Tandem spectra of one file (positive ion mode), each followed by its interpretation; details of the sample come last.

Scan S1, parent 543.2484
135.080:100[C9H11O+] 178.086:4[C10H12NO2+] 251.142:8[C18H19O+] 295.133:17[C19H19O3+] 345.185:14[C24H25O2+] 389.175:10[C25H25O4+] 432.180:20[C26H26NO5+]
Best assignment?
C32H35N2O6+; most likely C32H31NO6 as [M+NH4]+. No structure assigned. Estimated probability 0.86. Elutes at 400 s.
Ranked candidates for C32H31NO6 [M+NH4]+: CC(C)(c1ccc(O)cc1)c1ccc(OC(=O)Oc2ccc(C(C)(C)c3ccc(OC(N)=O)cc3)cc2)cc1 (in silico) 0.17; none of these 0.83

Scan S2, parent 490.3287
55.055:8[C4H7+] 67.055:18[C5H7+] 69.070:17[C5H9+] 70.065:14[C4H8N+] 81.070:25[C6H9+] 83.086:9[C6H11+] 84.081:13[C5H10N+] 93.070:8[C7H9+] 95.085:31[C7H11+] 98.984:8[H4O4P+] 105.070:8[C8H9+] 107.085:10[C8H11+] 109.101:12[C8H13+] 121.101:9 135.116:8 142.026:8[C2H9NO4P+] 155.011:13[C3H8O5P+] 318.315:98[C22H40N+] 336.326:100[C22H42NO+] 416.292:10[C22H43NO4P+] 472.317:37[C25H47NO5P+] 490.328:63[precursor]
What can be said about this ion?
A weak lead: LPE O-20:3, C25H48NO6P, [M+H]+. Estimated probability 0.85. Elutes at 404 s.

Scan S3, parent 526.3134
57.070:15[C4H9+] 60.045:11[C2H6NO+] 71.086:13[C5H11+] 81.070:7[C6H9+] 83.086:5[C6H11+] 85.101:10[C6H13+] 88.039:62[C3H6NO2+] 95.085:11[C7H11+] 97.101:6[C7H13+] 98.984:12[H4O4P+] 106.050:34[C3H8NO3+] 109.101:5[C8H13+] 155.010:34[C3H8O5P+] 173.021:7[C3H10O6P+] 341.305:100[C21H41O3+] 354.300:9[C21H40NO3+] 421.271:10[C21H42O6P+]
Best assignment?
A weak lead: LPS 18:0, C24H48NO9P, [M+H]+. Estimated probability 0.70. Elutes at 405 s.

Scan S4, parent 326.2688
55.055:5[C4H7+] 57.070:6[C4H9+] 67.055:7[C5H7+] 69.070:17[C5H9+] 71.086:5[C5H11+] 76.040:100[C2H6NO2+] 81.070:16[C6H9+] 83.086:13[C6H11+] 93.070:8[C7H9+] 95.085:17[C7H11+] 97.065:5[C6H9O+] 97.101:14[C7H13+] 107.085:8[C8H11+] 109.101:7[C8H13+] 111.117:6[C8H15+] 121.101:18 123.117:5 135.117:16 149.133:7 233.226:8[C17H29+] 251.236:6[C17H31O+] 326.268:24[precursor]
What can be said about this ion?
Probably FA 17:1 amide of glycine, C19H35NO3, as [M+H]+. Estimated probability 0.76. Elutes at 409 s.

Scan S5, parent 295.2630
55.055:27[C4H7+] 67.055:57[C5H7+] 69.070:45[C5H9+] 71.086:38[C5H11+] 79.054:30[C6H7+] 81.070:66[C6H9+] 83.086:45[C6H11+] 93.070:44[C7H9+] 95.085:64[C7H11+] 97.101:35[C7H13+] 99.080:31[C6H11O+] 107.085:39[C8H11+] 109.101:58[C8H13+] 121.101:45 123.117:32 133.101:30 135.117:32 147.117:27 151.112:34[C10H15O+] 245.226:46[C18H29+] 263.237:37[C18H31O+] 277.216:100
Identity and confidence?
Ion formula C19H35O2+; adduct and structure open. Estimated probability 1.00. Elutes at 417 s.

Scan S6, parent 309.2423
67.055:16[C5H7+] 71.049:18[C4H7O+] 79.054:12[C6H7+] 81.070:26[C6H9+] 93.070:18[C7H9+] 95.085:20[C7H11+] 97.065:14[C6H9O+] 107.085:18[C8H11+] 109.101:12[C8H13+] 111.044:15[C6H7O2+] 121.101:35 135.117:28 137.060:100[C8H9O2+] 147.117:9 149.132:12 231.174:14[C16H23O+] 249.185:10[C16H25O2+] 277.179:42 277.215:13[C18H29O2+] 291.232:14[C19H31O2+] 295.190:9 309.242:16[precursor]
Identity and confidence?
A weak lead: FA 19:3;O, C19H32O3, [M+H]+. Estimated probability 0.51. Elutes at 410 s.

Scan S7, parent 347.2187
67.055:13[C5H7+] 69.070:8[C5H9+] 71.086:8[C5H11+] 79.054:8[C6H7+] 81.070:15[C6H9+] 83.085:8[C6H11+] 93.070:11[C7H9+] 95.085:14[C7H11+] 107.085:13[C8H11+] 109.065:6[C7H9O+] 109.101:10[C8H13+] 119.085:11[C9H11+] 121.101:8 123.080:23[C8H11O+] 123.117:8 131.086:6[C10H11+] 135.116:6 145.101:8[C11H13+] 159.117:9[C12H15+] 179.143:100[C12H19O+] 262.253:22 293.211:14[C18H29O3+]
Annotation?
C19H32NaO4+; most likely C19H32O4 as [M+Na]+. No structure assigned. Estimated probability 0.83. Elutes at 418 s.

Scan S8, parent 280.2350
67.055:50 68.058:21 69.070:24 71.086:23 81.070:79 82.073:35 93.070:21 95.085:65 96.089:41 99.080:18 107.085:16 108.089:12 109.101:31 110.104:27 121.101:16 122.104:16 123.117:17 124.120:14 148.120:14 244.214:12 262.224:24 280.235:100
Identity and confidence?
Ion formula C18H31O2+; adduct and structure open. Likely class: Fatty Acyls. What was isolated is the M+1 isotope of that ion. Estimated probability 0.98. Elutes at 412 s.

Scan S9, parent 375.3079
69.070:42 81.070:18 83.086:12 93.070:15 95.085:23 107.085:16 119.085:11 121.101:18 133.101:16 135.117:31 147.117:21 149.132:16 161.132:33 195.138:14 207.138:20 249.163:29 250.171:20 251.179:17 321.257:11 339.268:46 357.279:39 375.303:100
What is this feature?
Low-mass fragments fit 161.132 C12H17+, 119.085 C9H11+, 107.085 C8H11+, 95.085 C7H11+, 93.070 C7H9+, 83.086 C6H11+, 81.070 C6H9+, 69.070 C5H9+. Elutes at 416 s.

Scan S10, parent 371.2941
81.070:26[C6H9+] 93.070:14[C7H9+] 95.086:29[C7H11+] 107.085:21[C8H11+] 109.101:28[C8H13+] 119.085:16[C9H11+] 121.101:17 133.101:17 135.117:26 147.117:20 149.132:18 159.117:10[C12H15+] 161.132:22[C12H17+] 163.148:11[C12H19+] 175.148:15[C13H19+] 189.164:11[C14H21+] 201.164:12[C15H21+] 211.148:10[C16H19+] 215.179:22[C16H23+] 235.169:13[C15H23O2+] 261.185:13[C17H25O2+] 371.295:100[precursor]
What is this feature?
[M+H-2H2O]+ of C25H42O4; probably Methyl Deoxycholate, COC(=O)CCC(C)C1CCC2C3CCC4CC(O)CCC4(C)C3CC(O)C12C or a near isomer. Likely class: Steroids and steroid derivatives. Estimated probability 0.84. Elutes at 405 s.
Ranked candidates: Methyl Deoxycholate, COC(=O)CCC(C)C1CCC2C3CCC4CC(O)CCC4(C)C3CC(O)C12C as [M+H-2H2O]+ 0.48; COC(=O)CCC(C)C1CCC2C3C(O)CC4CC(O)CCC4(C)C3CCC12C as [M+H-2H2O]+ 0.06; COC(=O)CCC(C)C1CCC2C3CCC4C=CCCC4(C)C3CC(O)C12C as [M+H-H2O]+ 0.05; COC(=O)CCC(C)C1CCC2C3CCC4CC(O)CCC4(C)C3C(O)CC12C as [M+H-2H2O]+ 0.05; CC(CCC(=O)O)C1(C)CCC2C3C(O)CC4CC(O)CCC4(C)C3CCC21C as [M+H-2H2O]+ 0.03; none of these 0.33

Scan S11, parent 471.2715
98.984:3 155.011:2 187.036:28[C9H8NaO3+] 307.224:52[C17H32NaO3+] 471.271:100[precursor]
What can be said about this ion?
C26H40NaO6+; most likely C26H40O6 as [M+Na]+. No structure assigned. Estimated probability 0.72. Elutes at 398 s.

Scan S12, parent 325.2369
67.055:5[C5H7+] 71.086:13[C5H11+] 81.070:7[C6H9+] 83.086:4[C6H11+] 93.070:5[C7H9+] 95.086:5[C7H11+] 97.101:9[C7H13+] 99.080:9[C6H11O+] 107.085:5[C8H11+] 125.096:10[C8H13O+] 265.272:11 275.200:7[C18H27O2+] 293.211:100[C18H29O3+] 307.227:13[C19H31O3+]
Best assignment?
A weak lead: FA 18:3;O2 methyl ester, C19H32O4, [M+H]+. Estimated probability 0.65. Elutes at 411 s.

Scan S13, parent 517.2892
81.070:4[C6H9+] 115.036:4[C3H8NaO3+] 176.992:97[C3H7NaO5P+] 195.003:35[C3H9NaO6P+] 251.029:64[C6H13NaO7P+] 363.286:4[C21H40NaO3+] 425.242:22[C21H39NaO5P+] 443.252:5[C21H41NaO6P+] 517.288:100[precursor]
Which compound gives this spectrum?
A weak lead: LPG O-18:2, C24H47O8P, [M+Na]+. Estimated probability 0.68. Elutes at 404 s.

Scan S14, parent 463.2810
57.034:18[C3H5O+] 57.070:31[C4H9+] 67.055:8[C5H7+] 69.070:6[C5H9+] 71.086:27[C5H11+] 81.070:20[C6H9+] 83.086:11[C6H11+] 85.101:15[C6H13+] 95.086:21[C7H11+] 97.101:10[C7H13+] 98.984:33[H4O4P+] 109.101:12[C8H13+] 123.117:4 137.000:72[C3H6O4P+] 155.010:100[C3H8O5P+] 193.026:13[C6H10O5P+] 211.036:16[C6H12O6P+] 327.289:63[C20H39O3+] 463.281:45[precursor]
Best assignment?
Best ion formula, uncertain: C23H44O7P+. This ion alone may not settle the call. Estimated probability 0.89. Elutes at 403 s.

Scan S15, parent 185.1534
55.055:48[C4H7+] 57.070:25[C4H9+] 67.054:17[C5H7+] 69.070:98[C5H9+] 71.049:11[C4H7O+] 71.086:16[C5H11+] 79.054:9[C6H7+] 81.070:27[C6H9+] 83.086:100[C6H11+] 93.070:41[C7H9+] 95.085:24[C7H11+] 97.065:31[C6H9O+] 97.101:36[C7H13+] 107.085:42[C8H11+] 109.101:19[C8H13+] 111.080:23[C7H11O+] 121.101:29 123.117:9 125.096:12[C8H13O+] 125.132:8[C9H17+] 149.132:93 167.143:33[C11H19O+]
What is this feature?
[M+H]+ of C11H20O2; probably delta-Undecalactone, CCCCCCC1CCCC(=O)O1 or a near isomer. Estimated probability 0.80. Elutes at 421 s.
Ranked candidates: delta-Undecalactone, CCCCCCC1CCCC(=O)O1 as [M+H]+ 0.25; 11-hydroxyundecanoic acid, O=C(O)CCCCCCCCCCO as [M+H-H2O]+ 0.06; CCCCCCC1(C)CCC(=O)O1 as [M+H]+ 0.04; none of these 0.65

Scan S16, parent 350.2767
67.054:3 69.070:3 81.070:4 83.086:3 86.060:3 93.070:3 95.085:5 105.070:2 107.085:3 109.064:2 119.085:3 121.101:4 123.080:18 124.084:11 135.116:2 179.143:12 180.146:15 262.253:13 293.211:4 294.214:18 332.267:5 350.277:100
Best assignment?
C22H37O3+; most likely C22H36O3 as [M+H]+. No structure assigned. What was isolated is the M+1 isotope of that ion. Estimated probability 0.78. Elutes at 423 s.

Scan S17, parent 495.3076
67.055:4[C5H7+] 69.070:5[C5H9+] 81.070:8[C6H9+] 83.086:5[C6H11+] 95.085:10[C7H11+] 97.101:5[C7H13+] 98.984:58[H4O4P+] 109.101:6[C8H13+] 155.010:100[C3H8O5P+] 173.021:20[C3H10O6P+] 229.047:11[C6H14O7P+]
Annotation?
C24H48O8P+; most likely C24H47O8P as [M+H]+. No structure assigned. Likely class: Glycerophospholipids. Estimated probability 0.99. Elutes at 404 s.

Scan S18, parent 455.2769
81.070:22[C6H9+] 95.085:50[C7H11+] 107.085:29[C8H11+] 109.101:64[C8H13+] 119.085:27[C9H11+] 121.101:40 123.117:18 133.101:20 135.117:25 147.117:26 149.132:24 159.117:18[C12H15+] 161.132:20[C12H17+] 173.133:16[C13H17+] 175.148:15[C13H19+] 187.148:16[C14H19+] 189.164:33[C14H21+] 201.164:18[C15H21+] 203.179:21[C15H23+] 319.224:34[C18H32NaO3+] 437.342:20 455.276:100[precursor]
Identity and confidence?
Best ion formula, uncertain: C26H40NaO5+. This ion alone may not settle the call. Estimated probability 0.88. Elutes at 417 s.

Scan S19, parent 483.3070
57.034:5[C3H5O+] 69.070:5[C5H9+] 83.086:7[C6H11+] 95.085:4[C7H11+] 97.101:8[C7H13+] 98.984:50[H4O4P+] 155.010:100[C3H8O5P+] 173.021:14[C3H10O6P+] 229.047:13[C6H14O7P+]
Best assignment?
A weak lead: LPG O-17:1, C23H47O8P, [M+H]+. Estimated probability 0.54. Elutes at 418 s.

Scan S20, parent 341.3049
81.070:18[C6H9+] 85.065:11[C5H9O+] 95.085:21[C7H11+] 107.085:12[C8H11+] 109.101:16[C8H13+] 121.101:14 133.101:11 135.117:19 145.101:11[C11H13+] 147.117:12 149.132:14 159.117:17[C12H15+] 161.132:12[C12H17+] 173.132:11[C13H17+] 175.148:11[C13H19+] 187.148:12[C14H19+] 189.164:9 199.148:9 213.163:21 227.179:17 241.195:9 323.273:100
What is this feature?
Best ion formula, uncertain: C21H41O3+. This scan alone may not settle the call. Estimated probability 0.90. Elutes at 406 s.

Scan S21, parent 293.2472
67.055:64[C5H7+] 69.070:10[C5H9+] 79.054:8[C6H7+] 81.070:100[C6H9+] 83.086:8[C6H11+] 93.070:12[C7H9+] 95.085:97[C7H11+] 107.085:12[C8H11+] 109.101:52[C8H13+] 121.101:14 123.117:30 131.085:7[C10H11+] 135.117:12 137.132:14[C10H17+] 145.101:8[C11H13+] 149.132:8 159.117:8[C12H15+] 173.132:10 187.148:7 243.211:9[C18H27+] 261.221:10[C18H29O+] 293.246:23[precursor]
What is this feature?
A weak lead: FA 18:3 methyl ester, C19H32O2, [M+H]+. Estimated probability 0.59. Elutes at 423 s.

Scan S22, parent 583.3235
57.070:20[C4H9+] 67.055:6[C5H7+] 69.070:4[C5H9+] 71.086:16[C5H11+] 81.070:13[C6H9+] 83.086:8[C6H11+] 85.101:12[C6H13+] 95.085:17[C7H11+] 97.101:9[C7H13+] 98.984:28[H4O4P+] 109.028:5[C6H5O2+] 109.101:9[C8H13+] 123.117:5 155.010:100[C3H8O5P+] 317.063:5[C9H18O10P+] 341.305:62[C21H41O3+]
Annotation?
Probably LPI 18:0, C27H53O12P, as [M+H-H2O]+. Estimated probability 0.85. Elutes at 400 s.

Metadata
Source given for the study: environmental samples
Acquired on: Q Exactive
Sample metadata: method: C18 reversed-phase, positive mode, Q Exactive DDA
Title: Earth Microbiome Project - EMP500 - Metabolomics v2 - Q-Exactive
